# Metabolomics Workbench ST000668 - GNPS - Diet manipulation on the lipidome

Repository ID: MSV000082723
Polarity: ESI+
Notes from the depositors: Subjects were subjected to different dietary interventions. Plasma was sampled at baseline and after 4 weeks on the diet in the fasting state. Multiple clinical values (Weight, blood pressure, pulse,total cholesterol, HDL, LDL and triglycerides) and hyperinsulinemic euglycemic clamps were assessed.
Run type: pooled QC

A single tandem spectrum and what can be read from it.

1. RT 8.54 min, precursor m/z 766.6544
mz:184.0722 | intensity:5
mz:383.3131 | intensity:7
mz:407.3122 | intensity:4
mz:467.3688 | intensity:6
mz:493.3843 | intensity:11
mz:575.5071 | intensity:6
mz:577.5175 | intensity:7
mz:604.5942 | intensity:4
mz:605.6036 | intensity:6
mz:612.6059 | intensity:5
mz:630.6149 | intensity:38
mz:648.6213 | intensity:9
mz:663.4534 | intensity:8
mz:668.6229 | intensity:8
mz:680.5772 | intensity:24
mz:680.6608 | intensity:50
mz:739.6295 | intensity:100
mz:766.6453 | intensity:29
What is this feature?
A weak lead: HexCer 40:1;O2, C46H89NO8, [M+H-H2O]+.
Annotated peaks: 680.5772 C41H78NO6+ loss of C5H10O; 668.6229 C41H82NO5+ loss of C5H6O2; 630.6149 C42H80NO2+; 612.6059 C42H78NO+; 605.6036 C44H77+; 577.5175 C37H69O4+; 575.5071 C37H67O4+; 383.3131 C23H43O4+
